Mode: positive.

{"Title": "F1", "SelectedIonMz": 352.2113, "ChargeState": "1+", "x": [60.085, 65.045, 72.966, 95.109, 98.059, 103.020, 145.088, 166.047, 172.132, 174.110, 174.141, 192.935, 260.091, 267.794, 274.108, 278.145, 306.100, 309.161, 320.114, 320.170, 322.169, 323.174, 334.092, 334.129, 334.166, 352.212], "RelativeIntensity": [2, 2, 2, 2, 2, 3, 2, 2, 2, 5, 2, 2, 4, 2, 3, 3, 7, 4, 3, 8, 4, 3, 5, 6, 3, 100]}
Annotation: Tentative composition C19H30NO5+. Another ion of the same compound would help confirm this. RT = 0.8 min

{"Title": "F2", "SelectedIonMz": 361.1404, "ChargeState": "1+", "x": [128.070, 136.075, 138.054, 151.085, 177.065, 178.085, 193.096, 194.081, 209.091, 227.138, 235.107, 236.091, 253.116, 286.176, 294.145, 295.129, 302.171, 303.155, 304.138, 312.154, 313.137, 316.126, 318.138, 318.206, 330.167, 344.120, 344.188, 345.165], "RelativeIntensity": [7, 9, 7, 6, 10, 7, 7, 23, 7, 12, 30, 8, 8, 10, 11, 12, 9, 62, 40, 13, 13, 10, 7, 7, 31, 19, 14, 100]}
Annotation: Mass differences fit CH4S to 313.137. Small ions: 138.054 C7H8NO2+, 136.075 C8H10NO+, 128.070 C6H10NO2+. RT = 0.9 min

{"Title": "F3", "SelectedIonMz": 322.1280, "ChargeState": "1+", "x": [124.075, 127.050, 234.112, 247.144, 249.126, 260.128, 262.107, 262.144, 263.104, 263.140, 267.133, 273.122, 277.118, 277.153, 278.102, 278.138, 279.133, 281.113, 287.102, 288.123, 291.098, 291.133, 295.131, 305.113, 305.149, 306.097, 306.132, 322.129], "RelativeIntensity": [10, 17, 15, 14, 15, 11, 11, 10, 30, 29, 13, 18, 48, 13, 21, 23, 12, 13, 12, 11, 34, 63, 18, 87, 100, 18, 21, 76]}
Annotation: Tentative composition C16H20NO6+. Another ion of the same compound would help confirm this. RT = 2.9 min

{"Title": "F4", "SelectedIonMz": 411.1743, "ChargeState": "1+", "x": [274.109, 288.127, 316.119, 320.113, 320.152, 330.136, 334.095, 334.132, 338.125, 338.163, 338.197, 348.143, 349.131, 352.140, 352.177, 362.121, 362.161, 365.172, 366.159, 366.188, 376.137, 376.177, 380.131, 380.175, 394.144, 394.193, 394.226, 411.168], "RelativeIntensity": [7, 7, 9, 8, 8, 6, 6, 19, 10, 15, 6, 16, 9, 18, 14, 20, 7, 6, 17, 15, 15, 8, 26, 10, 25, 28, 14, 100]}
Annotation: Mass differences fit CH5N to 380.131, H2O + NH3 to 376.137. RT = 3.3 min

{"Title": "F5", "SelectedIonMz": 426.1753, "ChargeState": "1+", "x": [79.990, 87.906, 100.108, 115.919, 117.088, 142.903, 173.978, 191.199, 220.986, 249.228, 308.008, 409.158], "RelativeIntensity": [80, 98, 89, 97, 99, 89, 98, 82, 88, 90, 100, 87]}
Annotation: Tentative composition C20H28NO9+. Another ion of the same compound would help confirm this. RT = 4.7 min

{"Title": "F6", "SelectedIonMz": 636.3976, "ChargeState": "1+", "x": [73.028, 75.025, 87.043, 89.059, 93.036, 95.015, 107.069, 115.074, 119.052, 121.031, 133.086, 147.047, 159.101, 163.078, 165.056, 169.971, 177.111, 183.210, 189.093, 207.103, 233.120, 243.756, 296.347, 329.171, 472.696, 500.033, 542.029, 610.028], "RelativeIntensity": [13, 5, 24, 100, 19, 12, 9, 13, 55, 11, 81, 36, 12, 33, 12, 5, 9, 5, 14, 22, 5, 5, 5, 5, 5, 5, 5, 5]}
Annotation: Small ions: 159.101 C8H15O3+, 133.086 C6H13O3+, 107.069 C4H11O3+, 89.059 C4H9O2+, 87.043 C4H7O2+, 73.028 C3H5O2+. Commonly read as 133.086 (polyethylene glycol unit), 89.059 (polyethylene glycol unit), though other structures fit. RT = 5.6 min

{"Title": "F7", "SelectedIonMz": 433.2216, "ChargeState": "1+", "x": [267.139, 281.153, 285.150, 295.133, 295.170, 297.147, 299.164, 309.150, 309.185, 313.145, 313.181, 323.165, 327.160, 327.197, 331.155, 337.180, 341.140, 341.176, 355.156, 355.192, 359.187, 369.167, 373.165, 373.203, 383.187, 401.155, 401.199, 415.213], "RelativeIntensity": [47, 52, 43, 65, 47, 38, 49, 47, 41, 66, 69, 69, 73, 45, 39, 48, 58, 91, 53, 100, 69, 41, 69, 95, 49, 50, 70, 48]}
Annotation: Likely formula C24H32O7 ([M+H]+, ion C24H33O7+). RT = 8.6 min

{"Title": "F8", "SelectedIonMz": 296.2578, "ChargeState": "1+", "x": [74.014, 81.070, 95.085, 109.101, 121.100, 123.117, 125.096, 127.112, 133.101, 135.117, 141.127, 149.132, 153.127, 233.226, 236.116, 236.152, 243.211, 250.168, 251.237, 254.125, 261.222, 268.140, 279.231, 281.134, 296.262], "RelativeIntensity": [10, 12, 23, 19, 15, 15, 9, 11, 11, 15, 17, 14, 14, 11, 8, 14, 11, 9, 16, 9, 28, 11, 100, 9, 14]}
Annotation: A weak lead: FA 18:3, C18H30O2, [M+NH4]+. Estimated probability 0.55. RT = 9.3 min.
Peaks:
81.070 C6H9+
95.085 C7H11+
109.101 C8H13+ (loss of C10H21NO2)
121.100 C9H13+ (loss of C9H21NO2)
123.117 C9H15+ (loss of C9H19NO2)
125.096 C8H13O+ (loss of C10H21NO)
127.112 C8H15O+ (loss of C10H19NO)
133.101 C10H13+ (loss of C8H21NO2)
135.117 C10H15+ (loss of C8H19NO2)
141.127 C9H17O+ (loss of C9H17NO)
149.132 C11H17+ (loss of C7H17NO2)
153.127 C10H17O+ (loss of C8H17NO)
233.226 C17H29+ (loss of CH5NO2)
243.211 C18H27+ (loss of 2 H2O + NH3)
251.237 C17H31O+ (loss of CH3NO)
279.231 C18H31O2+ (loss of NH3)

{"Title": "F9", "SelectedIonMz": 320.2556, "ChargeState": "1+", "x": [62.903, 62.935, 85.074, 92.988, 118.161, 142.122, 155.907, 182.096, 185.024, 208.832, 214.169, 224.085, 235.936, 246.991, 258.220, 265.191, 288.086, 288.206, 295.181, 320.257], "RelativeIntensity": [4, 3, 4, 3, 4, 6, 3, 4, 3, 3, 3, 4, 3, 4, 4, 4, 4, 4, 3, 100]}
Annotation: Tentative composition C18H35NNaO2+. Another ion of the same compound would help confirm this. RT = 9.8 min

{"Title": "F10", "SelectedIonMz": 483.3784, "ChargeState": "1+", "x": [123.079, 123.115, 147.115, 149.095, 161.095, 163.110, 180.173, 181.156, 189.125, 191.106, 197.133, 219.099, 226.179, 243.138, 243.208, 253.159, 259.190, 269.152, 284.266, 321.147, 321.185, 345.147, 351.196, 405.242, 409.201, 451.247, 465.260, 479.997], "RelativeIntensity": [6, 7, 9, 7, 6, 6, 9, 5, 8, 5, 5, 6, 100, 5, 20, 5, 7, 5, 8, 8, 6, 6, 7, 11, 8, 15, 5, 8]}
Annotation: Tentative composition C27H51N2O5+. Estimated probability 0.55. RT = 9.8 min.
Peaks:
123.079 C8H11O+
147.115 C11H15+
149.095 C10H13O+
161.095 C11H13O+
163.110 C11H15O+
180.173 C12H22N+
191.106 C12H15O2+
197.133 C15H17+
226.179 C13H24NO2+
259.190 C14H27O4+

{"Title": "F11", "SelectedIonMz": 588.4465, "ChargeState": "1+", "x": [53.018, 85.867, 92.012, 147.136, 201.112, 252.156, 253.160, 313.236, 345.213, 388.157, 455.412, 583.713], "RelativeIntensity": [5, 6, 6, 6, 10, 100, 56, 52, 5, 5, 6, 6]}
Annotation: Likely formula C32H58O8 ([M+NH4]+, ion C32H62NO8+). Another ion of the same compound would help confirm this. Estimated probability 0.85. RT = 11.6 min.
Peaks:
201.112 C10H17O4+
313.236 C18H33O4+

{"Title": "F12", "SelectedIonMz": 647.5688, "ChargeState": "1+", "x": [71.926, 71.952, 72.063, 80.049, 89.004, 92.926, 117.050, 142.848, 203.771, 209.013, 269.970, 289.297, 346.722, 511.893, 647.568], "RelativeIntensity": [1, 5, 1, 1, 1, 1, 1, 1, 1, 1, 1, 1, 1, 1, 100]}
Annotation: Reads as inorganic or metal-containing ion. Estimated probability 0.65. RT = 11.8 min

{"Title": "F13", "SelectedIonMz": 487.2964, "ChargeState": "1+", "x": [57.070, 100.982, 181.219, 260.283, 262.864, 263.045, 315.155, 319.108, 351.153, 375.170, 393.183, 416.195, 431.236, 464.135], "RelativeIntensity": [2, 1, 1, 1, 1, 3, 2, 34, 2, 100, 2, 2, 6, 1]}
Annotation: [M+H]+ of C29H43O4P; best candidate, uncertain: CC(C)(C)c1cc2c(c(C(C)(C)C)c1)OP(=O)(O)Oc1c(cc(C(C)(C)C)cc1C(C)(C)C)C2. Likely class: Organic phosphoric acids and derivatives. Estimated probability 0.53. RT = 13.4 min.
Candidates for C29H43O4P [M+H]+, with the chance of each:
CC(C)(C)c1cc2c(c(C(C)(C)C)c1)OP(=O)(O)Oc1c(cc(C(C)(C)C)cc1C(C)(C)C)C2 0.53
CC(C)(C)c1ccc2c(C(C)(C)C)c1Cc1c(C(C)(C)C)ccc(c1C(C)(C)C)OP(=O)(O)O2 0.04
COP1(=O)Oc2c(cc(C(C)(C)C)cc2C(C)(C)C)-c2cc(C(C)(C)C)cc(C(C)(C)C)c2O1 0.04
CC(C)(C)c1cc2c(c(C(C)(C)C)c1)Cc1c(cc(C(C)(C)C)cc1C(C)(C)C)OP(=O)(O)O2 0.04
other 0.35
Peaks:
319.108 C17H20O4P+ (loss of C12H24)
375.170 C21H28O4P+ (loss of C8H16)

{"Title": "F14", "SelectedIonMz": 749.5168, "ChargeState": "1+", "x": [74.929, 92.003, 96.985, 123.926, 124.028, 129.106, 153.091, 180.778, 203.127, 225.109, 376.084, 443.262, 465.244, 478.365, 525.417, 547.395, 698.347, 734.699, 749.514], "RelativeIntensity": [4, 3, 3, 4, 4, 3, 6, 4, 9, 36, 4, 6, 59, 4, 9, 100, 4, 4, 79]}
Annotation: Small ions: 153.091 C9H13O2+. Candidate ion formulas, none certain: C41H74NaO10+, score 0.37. RT = 13.8 min

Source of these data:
Source given for the study: environmental samples
MS platform: Q Exactive
Sample: setting: Eastern Tropical North Pacific, deep water (>500 m); material: deep seawater dissolved organic matter
Title: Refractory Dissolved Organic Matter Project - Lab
